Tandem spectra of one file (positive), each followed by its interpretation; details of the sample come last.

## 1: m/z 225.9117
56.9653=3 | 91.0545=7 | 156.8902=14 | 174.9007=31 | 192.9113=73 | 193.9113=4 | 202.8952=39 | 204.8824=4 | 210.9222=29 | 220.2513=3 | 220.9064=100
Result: Likely inorganic or metal-containing ion. Confidence 0.80. RT 6.1 min.

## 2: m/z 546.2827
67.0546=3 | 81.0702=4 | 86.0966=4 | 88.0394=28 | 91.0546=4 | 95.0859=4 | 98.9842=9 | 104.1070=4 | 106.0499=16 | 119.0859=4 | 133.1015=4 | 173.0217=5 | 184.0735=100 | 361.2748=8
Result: Tentatively the lipid LPS 20:4 (C26H44NO9P, [M+H]+). Confidence 0.63. RT 6.2 min.
Peak formulas, by exact mass: 81.0702 C6H9+; 86.0966 C5H12N+; 88.0394 C3H6NO2+; 91.0546 C7H7+; 98.9842 H4O4P+; 104.1070 C5H14NO+; 106.0499 C3H8NO3+; 119.0859 C9H11+; 133.1015 C10H13+; 173.0217 C3H10O6P+; 184.0735 C5H15NO4P+; 361.2748 C23H37O3+

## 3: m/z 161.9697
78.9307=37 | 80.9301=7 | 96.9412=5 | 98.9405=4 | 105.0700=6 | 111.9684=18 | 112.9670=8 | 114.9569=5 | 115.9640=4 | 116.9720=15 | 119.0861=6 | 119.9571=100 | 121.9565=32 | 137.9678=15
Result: Likely inorganic or metal-containing ion. Confidence 0.80. RT 6.2 min.

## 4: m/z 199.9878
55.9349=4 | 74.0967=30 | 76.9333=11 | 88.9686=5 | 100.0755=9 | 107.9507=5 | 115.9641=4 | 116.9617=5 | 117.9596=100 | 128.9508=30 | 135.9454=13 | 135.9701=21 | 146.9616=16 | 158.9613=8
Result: Likely inorganic or metal-containing ion. Confidence 0.80. RT 6.2 min.

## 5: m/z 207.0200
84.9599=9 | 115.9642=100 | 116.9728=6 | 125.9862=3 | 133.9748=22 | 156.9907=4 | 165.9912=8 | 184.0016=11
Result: Likely inorganic or metal-containing ion. Confidence 0.80. RT 6.2 min.

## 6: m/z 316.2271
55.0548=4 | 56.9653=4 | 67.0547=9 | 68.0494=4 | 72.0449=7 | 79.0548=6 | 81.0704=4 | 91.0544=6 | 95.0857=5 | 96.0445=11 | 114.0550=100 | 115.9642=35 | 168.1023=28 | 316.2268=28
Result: Ion formula probably C20H30NO2+. Confidence 0.76. RT 6.2 min.
Peak formulas, by exact mass: 55.0548 C4H7+; 67.0547 C5H7+; 68.0494 C4H6N+; 72.0449 C3H6NO+; 79.0548 C6H7+; 81.0704 C6H9+; 91.0544 C7H7+; 95.0857 C7H11+; 96.0445 C5H6NO+; 114.0550 C5H8NO2+; 168.1023 C9H14NO2+; 316.2268 C20H30NO2+ (precursor)

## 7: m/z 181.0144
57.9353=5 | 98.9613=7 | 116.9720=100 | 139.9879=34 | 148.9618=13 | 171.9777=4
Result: Likely inorganic or metal-containing ion. Confidence 0.80. RT 6.2 min.

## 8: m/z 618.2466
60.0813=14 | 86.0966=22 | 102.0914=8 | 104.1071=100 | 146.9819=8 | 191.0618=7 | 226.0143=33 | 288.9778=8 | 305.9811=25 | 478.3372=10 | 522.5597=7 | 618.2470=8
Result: Low-mass fragments fit 104.1071 C5H14NO+, 102.0914 C5H12NO+, 86.0966 C5H12N+, 60.0813 C3H10N+. Possible markers: 104.1071 (choline), 86.0966 (leucine or isoleucine immonium). No confident formula. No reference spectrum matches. RT 6.2 min.

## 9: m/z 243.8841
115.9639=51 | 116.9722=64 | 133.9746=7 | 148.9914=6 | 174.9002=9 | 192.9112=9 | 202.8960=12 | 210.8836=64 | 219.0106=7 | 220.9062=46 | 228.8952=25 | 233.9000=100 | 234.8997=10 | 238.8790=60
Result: Likely inorganic or metal-containing ion. Confidence 0.80. RT 6.2 min.

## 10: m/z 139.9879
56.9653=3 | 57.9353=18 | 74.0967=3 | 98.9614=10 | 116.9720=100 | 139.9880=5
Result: Likely inorganic or metal-containing ion. Confidence 0.80. RT 6.3 min.

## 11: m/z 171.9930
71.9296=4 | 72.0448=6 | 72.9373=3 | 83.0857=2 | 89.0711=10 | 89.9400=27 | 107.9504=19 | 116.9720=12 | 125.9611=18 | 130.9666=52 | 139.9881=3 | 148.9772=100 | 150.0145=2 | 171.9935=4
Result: Likely inorganic or metal-containing ion. Confidence 0.80. RT 6.3 min.

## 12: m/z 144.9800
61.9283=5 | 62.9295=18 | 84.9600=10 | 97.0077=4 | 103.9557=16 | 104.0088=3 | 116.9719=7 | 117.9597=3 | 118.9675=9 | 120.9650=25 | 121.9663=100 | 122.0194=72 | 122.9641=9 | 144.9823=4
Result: Likely inorganic or metal-containing ion. Confidence 0.80. RT 6.3 min.

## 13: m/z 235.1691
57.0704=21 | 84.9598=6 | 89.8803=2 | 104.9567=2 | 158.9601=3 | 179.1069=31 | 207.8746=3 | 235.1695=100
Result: Likely 3,5-Ditert-butyl-4-hydroxybenzaldehyde, CC(C)(C)c1cc(C=O)cc(C(C)(C)C)c1O (C15H22O2, [M+H]+). Confidence 0.76. RT 6.3 min.
Peak formulas, by exact mass: 57.0704 C4H9+ from *C(C)(C)C; 179.1069 C11H15O2+ from *c1cc(C=O)cc(C(C)(C)C)c1O; 235.1695 C15H23O2+ (precursor)
Ranked candidates for C15H22O2 [M+H]+: 3,5-Ditert-butyl-4-hydroxybenzaldehyde, CC(C)(C)c1cc(C=O)cc(C(C)(C)C)c1O 76%; 3,5-Di-tert-butylsalicylaldehyde, CC(C)(C)c1cc(C=O)c(O)c(C(C)(C)C)c1 11%; none of these 13%

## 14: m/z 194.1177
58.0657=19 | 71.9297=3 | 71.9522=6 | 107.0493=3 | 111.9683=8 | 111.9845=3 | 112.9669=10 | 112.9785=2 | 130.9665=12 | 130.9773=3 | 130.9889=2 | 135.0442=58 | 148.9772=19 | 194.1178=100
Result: Tentatively (4-carboxyphenyl)methyl-trimethylazanium, C[N+](C)(C)Cc1ccc(C(=O)O)cc1 (C11H16NO2, [M]+). Confidence 0.53. RT 6.3 min.
Peak formulas, by exact mass: 58.0657 C3H8N+; 107.0493 C7H7O+ (loss of C4H9NO); 135.0442 C8H7O2+ (loss of C3H9N); 194.1178 C11H16NO2+ (precursor)
Ranked candidates for C11H16NO2 [M]+: (4-carboxyphenyl)methyl-trimethylazanium, C[N+](C)(C)Cc1ccc(C(=O)O)cc1 53%; none of these 47%

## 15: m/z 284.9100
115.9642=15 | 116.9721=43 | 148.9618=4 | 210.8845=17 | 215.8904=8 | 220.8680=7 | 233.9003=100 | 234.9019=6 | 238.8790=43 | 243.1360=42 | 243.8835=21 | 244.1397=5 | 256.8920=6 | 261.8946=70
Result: Likely inorganic or metal-containing ion. Confidence 0.80. RT 6.3 min.

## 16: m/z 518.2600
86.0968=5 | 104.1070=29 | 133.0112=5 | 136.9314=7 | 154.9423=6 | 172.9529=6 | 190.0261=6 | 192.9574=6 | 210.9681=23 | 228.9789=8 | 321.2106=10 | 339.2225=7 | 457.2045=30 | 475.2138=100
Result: Low-mass fragments fit 104.1070 C5H14NO+, 86.0968 C5H12N+. Possible markers: 104.1070 (choline). No confident formula. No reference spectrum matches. RT 6.3 min.

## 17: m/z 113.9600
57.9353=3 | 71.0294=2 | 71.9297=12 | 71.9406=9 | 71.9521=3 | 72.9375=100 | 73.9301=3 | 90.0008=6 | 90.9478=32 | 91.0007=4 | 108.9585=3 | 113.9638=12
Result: Likely inorganic or metal-containing ion. Confidence 0.80. RT 6.3 min.

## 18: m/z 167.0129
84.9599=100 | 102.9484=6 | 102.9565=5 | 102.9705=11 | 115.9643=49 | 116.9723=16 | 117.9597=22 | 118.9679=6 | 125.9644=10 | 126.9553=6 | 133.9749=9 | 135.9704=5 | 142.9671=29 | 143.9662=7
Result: Likely inorganic or metal-containing ion. Confidence 0.80. RT 6.4 min.

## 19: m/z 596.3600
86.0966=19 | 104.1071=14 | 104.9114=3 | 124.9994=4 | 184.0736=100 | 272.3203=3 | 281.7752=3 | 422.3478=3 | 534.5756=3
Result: Ion formula probably C30H54NNaO7P+. The selected precursor is its M+2 isotope peak. Confidence 0.62. RT 6.4 min.

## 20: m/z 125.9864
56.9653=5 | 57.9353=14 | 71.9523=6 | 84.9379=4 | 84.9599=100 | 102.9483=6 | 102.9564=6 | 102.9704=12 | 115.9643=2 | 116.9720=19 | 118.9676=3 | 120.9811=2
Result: Likely inorganic or metal-containing ion. Confidence 0.80. RT 6.4 min.

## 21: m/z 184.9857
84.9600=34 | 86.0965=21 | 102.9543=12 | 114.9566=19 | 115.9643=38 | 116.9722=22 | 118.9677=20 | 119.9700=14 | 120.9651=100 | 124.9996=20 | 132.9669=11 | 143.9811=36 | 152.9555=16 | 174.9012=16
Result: Likely inorganic or metal-containing ion. Confidence 0.80. RT 6.4 min.

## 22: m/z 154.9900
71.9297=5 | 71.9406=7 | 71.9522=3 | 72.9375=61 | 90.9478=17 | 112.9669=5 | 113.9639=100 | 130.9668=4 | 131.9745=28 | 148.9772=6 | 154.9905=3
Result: Likely inorganic or metal-containing ion. Confidence 0.80. RT 6.4 min.

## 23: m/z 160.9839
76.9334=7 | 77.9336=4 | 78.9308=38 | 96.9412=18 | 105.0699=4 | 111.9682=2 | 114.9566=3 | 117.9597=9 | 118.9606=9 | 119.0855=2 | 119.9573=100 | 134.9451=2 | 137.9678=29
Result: Likely inorganic or metal-containing ion. Confidence 0.80. RT 6.4 min.

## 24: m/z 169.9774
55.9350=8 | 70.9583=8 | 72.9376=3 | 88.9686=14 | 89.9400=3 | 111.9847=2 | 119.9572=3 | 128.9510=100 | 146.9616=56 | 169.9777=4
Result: Likely inorganic or metal-containing ion. Confidence 0.80. RT 6.5 min.

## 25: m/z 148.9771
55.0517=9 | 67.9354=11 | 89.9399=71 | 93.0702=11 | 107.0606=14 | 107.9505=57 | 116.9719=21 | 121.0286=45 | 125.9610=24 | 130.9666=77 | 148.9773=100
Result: Likely inorganic or metal-containing ion. Confidence 0.80. RT 6.6 min.

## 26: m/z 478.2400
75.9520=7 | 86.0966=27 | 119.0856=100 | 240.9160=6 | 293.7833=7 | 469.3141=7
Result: Low-mass fragments fit 119.0856 C9H11+, 86.0966 C5H12N+. Possible markers: 86.0966 (leucine or isoleucine immonium). Candidate ion formulas, none certain: C20H36N3O10+, score 0.18. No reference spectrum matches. RT 6.6 min.

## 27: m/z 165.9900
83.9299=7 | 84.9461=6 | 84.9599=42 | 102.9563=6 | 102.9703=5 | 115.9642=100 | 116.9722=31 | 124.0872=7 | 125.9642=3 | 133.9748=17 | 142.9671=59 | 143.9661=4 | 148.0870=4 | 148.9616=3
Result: Likely inorganic or metal-containing ion. Confidence 0.80. RT 6.6 min.

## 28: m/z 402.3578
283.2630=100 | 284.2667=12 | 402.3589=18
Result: Likely 2-hexadecanoyloxyethyl-bis(2-hydroxyethyl)-methylazanium, CCCCCCCCCCCCCCCC(=O)OCC[N+](C)(CCO)CCO or a close isomer (C23H48NO4, [M]+). Confidence 0.70. RT 6.6 min.
Peak formulas, by exact mass: 283.2630 C18H35O2+; 402.3589 C23H48NO4+ (precursor)
Ranked candidates: 2-hexadecanoyloxyethyl-bis(2-hydroxyethyl)-methylazanium, CCCCCCCCCCCCCCCC(=O)OCC[N+](C)(CCO)CCO as [M]+ 70%; 2-[2-[2-(methylamino)ethoxy]ethoxy]ethyl hexadecanoate, CCCCCCCCCCCCCCCC(=O)OCCOCCOCCNC as [M+H]+ 5%; none of these 25%

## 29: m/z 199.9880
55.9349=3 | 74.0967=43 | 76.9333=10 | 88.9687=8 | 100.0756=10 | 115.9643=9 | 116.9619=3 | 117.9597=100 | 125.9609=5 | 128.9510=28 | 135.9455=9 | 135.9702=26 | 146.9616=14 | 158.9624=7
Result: Likely inorganic or metal-containing ion. Confidence 0.80. RT 6.7 min.

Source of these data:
Organism: Mus musculus
Instrument: Q Exactive
Preparation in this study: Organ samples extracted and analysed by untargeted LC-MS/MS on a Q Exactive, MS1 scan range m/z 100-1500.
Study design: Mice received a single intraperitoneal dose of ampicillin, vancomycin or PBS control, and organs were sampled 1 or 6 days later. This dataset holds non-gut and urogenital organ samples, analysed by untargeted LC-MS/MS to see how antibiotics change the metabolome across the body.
Sex: female
Title: ABX 3D Mouse Plates 22-28
Tags: 3DMouse
